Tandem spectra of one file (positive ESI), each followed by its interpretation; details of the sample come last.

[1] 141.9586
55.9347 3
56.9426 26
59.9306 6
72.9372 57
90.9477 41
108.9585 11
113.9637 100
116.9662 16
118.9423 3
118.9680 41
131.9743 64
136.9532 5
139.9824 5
Reads as inorganic or metal-containing ion. RT = 8.4 min

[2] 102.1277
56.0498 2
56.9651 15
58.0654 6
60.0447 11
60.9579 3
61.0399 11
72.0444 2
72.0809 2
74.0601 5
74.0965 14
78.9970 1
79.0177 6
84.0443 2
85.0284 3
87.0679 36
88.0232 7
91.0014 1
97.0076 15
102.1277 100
Best ion formula, uncertain: C6H16N+. RT = 8.9 min

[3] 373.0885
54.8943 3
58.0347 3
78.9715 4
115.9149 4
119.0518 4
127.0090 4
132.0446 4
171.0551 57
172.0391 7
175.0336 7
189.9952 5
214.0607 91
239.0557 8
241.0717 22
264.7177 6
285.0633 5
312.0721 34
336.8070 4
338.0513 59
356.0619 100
The ion is C17H18NaO8+. This ion alone may not settle the call. RT = 9.1 min

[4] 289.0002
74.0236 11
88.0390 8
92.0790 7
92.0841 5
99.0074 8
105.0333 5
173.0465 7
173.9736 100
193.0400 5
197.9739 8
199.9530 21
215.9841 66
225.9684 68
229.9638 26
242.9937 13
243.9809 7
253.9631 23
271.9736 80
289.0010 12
Reads as inorganic or metal-containing ion. RT = 9.3 min

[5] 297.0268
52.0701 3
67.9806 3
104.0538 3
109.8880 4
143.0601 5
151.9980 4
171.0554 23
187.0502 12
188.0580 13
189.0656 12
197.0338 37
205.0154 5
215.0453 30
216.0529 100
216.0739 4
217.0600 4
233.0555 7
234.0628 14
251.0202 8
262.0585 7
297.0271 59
Ranked ion formulas (unconfirmed): C12H10ClN2O5+ (81% of fragment height); C11H10N2O6P+ (80% of fragment height). The first would be C12H9ClN2O5 as [M+H]+. Under C12H10ClN2O5+: main product ions: 233.0555 C11H9N2O4+, 217.0600 C11H9N2O3+, 215.0453 C11H7N2O3+, 205.0154 C10H6ClN2O+, 189.0656 C10H9N2O2+, 187.0502 C10H7N2O2+, 171.0554 C10H7N2O+, 143.0601 C9H7N2+. RT = 9.4 min

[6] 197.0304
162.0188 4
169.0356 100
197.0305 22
Ion C6H5N4O4+, likely [M+H]+ of C6H4N4O4; structure open. RT = 9.6 min.
Ranked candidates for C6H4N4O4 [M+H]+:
1,5-dihydropyrimido[5,4-d]pyrimidine-2,4,6,8-tetrone, O=c1[nH]c(=O)c2[nH]c(=O)[nH]c(=O)c2[nH]1 (0.11)
2,6,8-trioxo-7,9-dihydro-3H-purine-1-carbaldehyde, O=Cn1c(=O)[nH]c2[nH]c(=O)[nH]c2c1=O (0.06)
other (0.83)
Assigned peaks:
169.0356: C5H5N4O3+ loss of CO
197.0305: C6H5N4O4+ precursor

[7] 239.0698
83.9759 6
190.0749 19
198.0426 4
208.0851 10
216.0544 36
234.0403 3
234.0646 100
Likely calcium adduct ion: CaC9H15N2O3+. RT = 9.7 min

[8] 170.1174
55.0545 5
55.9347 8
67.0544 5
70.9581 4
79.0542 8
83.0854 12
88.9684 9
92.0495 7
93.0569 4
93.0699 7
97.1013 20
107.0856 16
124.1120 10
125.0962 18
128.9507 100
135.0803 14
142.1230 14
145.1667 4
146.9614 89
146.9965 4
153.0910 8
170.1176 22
The ion is C9H16NO2+. RT = 9.7 min

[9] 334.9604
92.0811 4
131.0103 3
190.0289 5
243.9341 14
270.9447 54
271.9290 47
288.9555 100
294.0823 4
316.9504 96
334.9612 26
Reads as inorganic or metal-containing ion. RT = 9.8 min

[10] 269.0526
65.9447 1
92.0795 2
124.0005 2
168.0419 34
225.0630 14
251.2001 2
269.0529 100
Best ion formula, uncertain: C12H10N2NaO4+. RT = 9.8 min.
Assigned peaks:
124.0005: C3H3NNaO3+
168.0419: C9H7NNaO+
225.0630: C11H10N2NaO2+ loss of CO2
269.0529: C12H10N2NaO4+ precursor

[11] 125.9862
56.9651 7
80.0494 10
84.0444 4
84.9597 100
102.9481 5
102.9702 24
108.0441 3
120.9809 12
Likely calcium adduct ion: CaC3H4NO2+. RT = 10.0 min

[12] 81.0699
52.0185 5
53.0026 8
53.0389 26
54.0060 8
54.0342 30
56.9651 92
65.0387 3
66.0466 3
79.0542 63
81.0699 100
Best ion formula, uncertain: C6H9+. The call may need more than this one scan. RT = 10.0 min

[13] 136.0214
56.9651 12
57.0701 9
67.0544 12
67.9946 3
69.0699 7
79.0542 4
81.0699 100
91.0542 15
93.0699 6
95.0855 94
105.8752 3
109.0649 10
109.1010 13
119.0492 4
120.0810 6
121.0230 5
No annotation. RT = 10.2 min

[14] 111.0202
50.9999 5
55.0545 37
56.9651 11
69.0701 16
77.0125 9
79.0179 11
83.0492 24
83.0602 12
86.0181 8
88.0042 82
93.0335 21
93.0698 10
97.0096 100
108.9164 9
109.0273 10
Best ion formula, uncertain: C4H8KO+. This ion alone may not settle the call. Much of the strong signal is not assigned to this ion. RT = 10.4 min

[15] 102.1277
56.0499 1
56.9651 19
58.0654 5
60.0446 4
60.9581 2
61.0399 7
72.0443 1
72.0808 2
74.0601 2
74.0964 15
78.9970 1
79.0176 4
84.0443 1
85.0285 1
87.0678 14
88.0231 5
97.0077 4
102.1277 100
Best ion formula, uncertain: C6H16N+. RT = 10.5 min

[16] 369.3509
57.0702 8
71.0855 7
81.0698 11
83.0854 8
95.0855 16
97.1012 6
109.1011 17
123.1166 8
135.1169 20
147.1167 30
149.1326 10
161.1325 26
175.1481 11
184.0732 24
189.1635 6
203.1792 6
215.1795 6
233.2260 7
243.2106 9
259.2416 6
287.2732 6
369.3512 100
Low-mass fragments fit 161.1325 C12H17+, 149.1326 C11H17+, 147.1167 C11H15+, 135.1169 C10H15+, 123.1166 C9H15+, 109.1011 C8H13+, 97.1012 C7H13+, 95.0855 C7H11+, 83.0854 C6H11+, 81.0698 C6H9+, 71.0855 C5H11+, 57.0702 C4H9+. RT = 10.5 min

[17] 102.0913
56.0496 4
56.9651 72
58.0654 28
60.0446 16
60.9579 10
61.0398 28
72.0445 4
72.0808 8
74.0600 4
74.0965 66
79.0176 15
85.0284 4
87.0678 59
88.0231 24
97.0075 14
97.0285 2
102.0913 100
The ion is C5H12NO+. RT = 10.6 min.
Assigned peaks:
56.0496: C3H6N+ loss of C2H6O
58.0654: C3H8N+ loss of C2H4O
60.0446: C2H6NO+ loss of C3H6
72.0445: C3H6NO+ loss of C2H6
72.0808: C4H10N+ loss of CH2O
74.0600: C3H8NO+ loss of C2H4
74.0965: C4H12N+ loss of CO
102.0913: C5H12NO+ precursor

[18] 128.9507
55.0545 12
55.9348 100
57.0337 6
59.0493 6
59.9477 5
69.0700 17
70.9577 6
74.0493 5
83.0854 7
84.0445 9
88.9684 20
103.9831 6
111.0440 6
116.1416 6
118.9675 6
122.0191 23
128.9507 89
Best ion formula, uncertain: C2H3Cl2O2+. The call may need more than this one scan. Much of the strong signal is not assigned to this ion. RT = 11.6 min

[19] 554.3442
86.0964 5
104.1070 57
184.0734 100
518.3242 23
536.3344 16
Ion C26H53NO9P+, likely [M+H]+ of C26H52NO9P; structure open. RT = 11.8 min.
Ranked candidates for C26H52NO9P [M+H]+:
CC(=O)OC(COCCCCCCCCCCCCCCCC(=O)O)COP(=O)([O-])OCC[N+](C)(C)C (0.09)
other (0.91)
Assigned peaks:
86.0964: C5H12N+
104.1070: C5H14NO+
184.0734: C5H15NO4P+
518.3242: C26H49NO7P+ loss of 2 H2O
536.3344: C26H51NO8P+ loss of H2O

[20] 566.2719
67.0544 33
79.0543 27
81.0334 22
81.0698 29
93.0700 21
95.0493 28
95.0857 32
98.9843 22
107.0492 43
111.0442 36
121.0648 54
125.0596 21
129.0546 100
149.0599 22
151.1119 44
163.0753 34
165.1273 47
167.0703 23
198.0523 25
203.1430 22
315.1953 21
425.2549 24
[M+H]+ of C25H44NO11P; a weak lead is 2-(prostaglandin G2)-glycero-3-phosphoethanolamine, CCCCCC(C=CC1C2CC(OO2)C1CC=CCCCC(=O)OC(CO)COP(=O)(O)OCCN)OO or something close to it. Class: Fatty Acyls. RT = 12.0 min.
Ranked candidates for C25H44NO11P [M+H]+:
2-(prostaglandin G2)-glycero-3-phosphoethanolamine, CCCCCC(C=CC1C2CC(OO2)C1CC=CCCCC(=O)OC(CO)COP(=O)(O)OCCN)OO (0.40)
CCCCCC(O)C=CC1C2CC(OO2)C1CC1OC1CCCC(=O)OC(CO)COP(=O)(O)OCCN (in silico) (0.03)
other (0.57)
Assigned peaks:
67.0544: C5H7+
79.0543: C6H7+
81.0334: C5H5O+
81.0698: C6H9+
93.0700: C7H9+
95.0493: C6H7O+
95.0857: C7H11+
98.9843: H4O4P+
107.0492: C7H7O+
111.0442: C6H7O2+
121.0648: C8H9O+
125.0596: C7H9O2+
129.0546: C6H9O3+
149.0599: C9H9O2+
151.1119: C10H15O+
163.0753: C10H11O2+
165.1273: C11H17O+
167.0703: C9H11O3+
198.0523: C5H13NO5P+
203.1430: C14H19O+
425.2549: C23H37O7+

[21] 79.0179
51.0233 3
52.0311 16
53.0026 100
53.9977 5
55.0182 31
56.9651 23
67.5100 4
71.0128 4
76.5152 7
The ion is C5H3O+. May be an in-source fragment. RT = 12.2 min.
Assigned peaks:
53.0026: C3HO+ loss of C2H2

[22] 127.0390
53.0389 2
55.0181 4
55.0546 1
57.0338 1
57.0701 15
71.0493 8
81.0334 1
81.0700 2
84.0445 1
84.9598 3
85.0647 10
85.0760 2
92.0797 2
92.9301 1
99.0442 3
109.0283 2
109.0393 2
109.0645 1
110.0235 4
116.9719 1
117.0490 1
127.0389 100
The ion is C6H7O3+. RT = 12.4 min

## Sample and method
Source: Homo sapiens
Method: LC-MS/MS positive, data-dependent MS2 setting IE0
Material: serum (reference material SRM 971)
Study: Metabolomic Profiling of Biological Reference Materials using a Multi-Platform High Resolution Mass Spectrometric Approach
Keywords: Metabolomics, Biofluid
